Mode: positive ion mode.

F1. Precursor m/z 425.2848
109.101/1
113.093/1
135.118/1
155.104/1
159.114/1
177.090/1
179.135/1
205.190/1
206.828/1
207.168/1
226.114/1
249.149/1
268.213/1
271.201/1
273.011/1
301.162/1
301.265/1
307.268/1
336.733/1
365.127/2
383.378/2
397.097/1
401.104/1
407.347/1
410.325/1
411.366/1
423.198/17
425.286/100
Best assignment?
Composition C22H42NaO6+; not identified further. This ion alone may not settle the call. Retention 446 s.

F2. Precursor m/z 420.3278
171.136/100 <C10H19O2+>
172.140/9
173.138/4
401.216/26
402.224/5
403.309/5
417.185/6
418.191/13
What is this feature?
Tentative composition C22H46NO6+. This ion alone may not settle the call. Retention 446 s.

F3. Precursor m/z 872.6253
98.104/5
110.106/5
149.130/6 <C11H17+>
163.144/5
177.092/6
201.112/7 <C10H17O4+>
217.109/6
254.164/5
271.155/5
293.207/5 <C18H29O3+>
309.277/97 <C20H37O2+>
310.281/26
311.296/6 <C20H39O2+>
365.137/6 <C22H21O5+>
381.275/6 <C26H37O2+>
385.120/5
423.238/5 <C23H35O7+>
441.359/10
468.336/7
481.269/7
532.242/5
550.304/5 <C22H48NO14+>
567.246/5
683.367/6
779.815/6
855.607/11 <C44H87O15+ (loss of NH3)>
870.600/8
872.633/100 <precursor>
Which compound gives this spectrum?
C44H90NO15+; most likely C44H86O15 as [M+NH4]+. No structure assigned. A better scan would help confirm this. Retention 455 s.
Ranked candidates for C44H86O15 [M+NH4]+: 0.14 CCCCCCCCC=CCCCCCCCC(=O)OCCOCCOCCOCCOCCOCCOCCOCCOCCOCCOCCOCCOCCO (in silico); 0.86 other

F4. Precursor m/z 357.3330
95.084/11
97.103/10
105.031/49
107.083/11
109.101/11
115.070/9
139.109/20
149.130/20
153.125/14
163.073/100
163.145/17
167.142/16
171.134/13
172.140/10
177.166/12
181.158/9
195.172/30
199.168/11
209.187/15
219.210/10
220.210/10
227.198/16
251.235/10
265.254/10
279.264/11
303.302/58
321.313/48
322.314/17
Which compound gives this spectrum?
C22H45O3+; most likely C22H44O3 as [M+H]+. No structure assigned. Retention 457 s.

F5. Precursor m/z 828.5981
109.099/5 <C8H13+>
115.072/4
121.102/5 <C9H13+>
127.073/6 <C7H11O2+>
173.156/5
239.171/4
258.122/5
259.212/4
299.205/4
305.125/5
309.097/5 <C15H17O7+>
309.277/100 <C20H37O2+>
310.282/24
312.289/5 <C19H38NO2+>
337.890/5
365.135/6
403.752/4
485.312/4
509.263/4
521.186/4
536.295/4
642.295/4
811.577/12 <C42H83O14+ (loss of NH3)>
813.582/5
825.450/5
828.599/87 <precursor>
Identity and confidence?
Tentatively CCCCCCCCC=CCCCCCCCC(=O)OCCOCCOCCOCCOCCOCCOCCOCCOCCOCCOCCOCCO or a related isomer (C42H82O14, [M+NH4]+). A better scan would help confirm this. Retention 457 s.
Ranked candidates for C42H82O14 [M+NH4]+: 0.50 CCCCCCCCC=CCCCCCCCC(=O)OCCOCCOCCOCCOCCOCCOCCOCCOCCOCCOCCOCCO; 0.04 CCCCCCCCC=CCCCCCCCC(=O)C(O)COCCOCCOCCOCCOCCOCCOCCOCCOCCOCCOCCO; 0.46 other

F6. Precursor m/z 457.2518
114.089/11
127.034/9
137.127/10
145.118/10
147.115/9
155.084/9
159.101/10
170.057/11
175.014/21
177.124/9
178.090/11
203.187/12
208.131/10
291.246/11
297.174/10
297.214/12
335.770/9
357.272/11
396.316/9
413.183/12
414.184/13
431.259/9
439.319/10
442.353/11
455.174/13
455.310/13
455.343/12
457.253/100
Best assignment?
Tentative composition C25H38NaO6+. This ion alone may not settle the call. Retention 457 s.

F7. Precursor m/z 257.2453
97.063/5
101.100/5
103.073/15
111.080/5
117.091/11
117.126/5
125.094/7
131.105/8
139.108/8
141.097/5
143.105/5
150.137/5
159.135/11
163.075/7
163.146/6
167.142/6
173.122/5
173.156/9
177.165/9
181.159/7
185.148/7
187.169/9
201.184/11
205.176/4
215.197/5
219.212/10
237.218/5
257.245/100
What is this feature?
Tentative composition C16H33O2+. Retention 457 s.

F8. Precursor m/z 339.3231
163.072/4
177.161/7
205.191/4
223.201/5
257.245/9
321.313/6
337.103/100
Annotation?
Tentative composition C22H43O2+. A better scan would help confirm this. Much of the strong signal is not assigned to this ion. Retention 458 s.

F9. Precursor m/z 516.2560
105.032/20 <C7H5O+>
177.090/100 <C11H13O2+>
178.092/16
239.235/8 <C16H31O+>
257.246/6
377.195/15 <C21H29O6+>
378.197/6
513.262/5
Which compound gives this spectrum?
C28H38NO8+; most likely C28H34O8 as [M+NH4]+. No structure assigned. Class: Benzene and substituted derivatives. Retention 459 s.

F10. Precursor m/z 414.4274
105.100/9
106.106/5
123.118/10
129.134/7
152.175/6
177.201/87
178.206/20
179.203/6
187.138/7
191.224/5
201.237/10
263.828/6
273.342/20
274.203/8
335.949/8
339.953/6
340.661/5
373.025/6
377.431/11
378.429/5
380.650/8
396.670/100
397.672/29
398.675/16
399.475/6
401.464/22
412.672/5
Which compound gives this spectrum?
Tentative composition C26H56NO2+. A better scan would help confirm this. Much of the strong signal is not assigned to this ion. Retention 461 s.

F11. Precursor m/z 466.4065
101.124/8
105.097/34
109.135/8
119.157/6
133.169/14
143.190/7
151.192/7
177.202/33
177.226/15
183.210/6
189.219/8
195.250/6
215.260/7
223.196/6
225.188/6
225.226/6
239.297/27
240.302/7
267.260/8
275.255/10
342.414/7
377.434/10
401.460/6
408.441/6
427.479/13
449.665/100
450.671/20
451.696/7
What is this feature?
Tentative composition C25H56NO6+. A better scan would help confirm this. Much of the strong signal is not assigned to this ion. Retention 462 s.

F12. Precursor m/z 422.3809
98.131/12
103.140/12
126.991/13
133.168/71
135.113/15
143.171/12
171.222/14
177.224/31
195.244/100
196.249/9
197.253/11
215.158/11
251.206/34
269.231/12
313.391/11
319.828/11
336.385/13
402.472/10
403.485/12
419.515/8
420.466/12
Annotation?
Composition C23H52NO5+; not identified further. A better scan would help confirm this. Much of the strong signal is not assigned to this ion. Retention 463 s.

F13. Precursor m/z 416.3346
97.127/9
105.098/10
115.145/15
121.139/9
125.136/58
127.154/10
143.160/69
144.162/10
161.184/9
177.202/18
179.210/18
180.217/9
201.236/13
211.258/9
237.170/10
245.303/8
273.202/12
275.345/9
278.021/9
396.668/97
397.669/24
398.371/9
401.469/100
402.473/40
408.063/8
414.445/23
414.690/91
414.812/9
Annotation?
Tentative composition C23H46NO5+. A better scan would help confirm this. Much of the strong signal is not assigned to this ion. Retention 465 s.

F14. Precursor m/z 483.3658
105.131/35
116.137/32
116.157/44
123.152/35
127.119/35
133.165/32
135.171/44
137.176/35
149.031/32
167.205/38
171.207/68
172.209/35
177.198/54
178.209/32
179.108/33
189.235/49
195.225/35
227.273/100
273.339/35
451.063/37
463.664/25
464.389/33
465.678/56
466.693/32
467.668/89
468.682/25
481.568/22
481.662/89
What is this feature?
Tentative composition C28H51O6+. This ion alone may not settle the call. Retention 469 s.

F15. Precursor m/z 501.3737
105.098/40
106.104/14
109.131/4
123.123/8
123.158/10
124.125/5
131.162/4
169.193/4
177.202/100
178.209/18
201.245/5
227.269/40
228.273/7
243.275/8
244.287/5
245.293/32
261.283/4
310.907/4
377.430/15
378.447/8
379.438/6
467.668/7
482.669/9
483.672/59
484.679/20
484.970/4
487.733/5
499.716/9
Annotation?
Tentative composition C28H53O7+. A better scan would help confirm this. Much of the strong signal is not assigned to this ion. Retention 469 s.

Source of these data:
Organism: Homo sapiens
Instrument: maXis
Study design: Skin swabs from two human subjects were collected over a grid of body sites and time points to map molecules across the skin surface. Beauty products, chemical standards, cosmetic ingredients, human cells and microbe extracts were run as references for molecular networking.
Material: skin swab
Title: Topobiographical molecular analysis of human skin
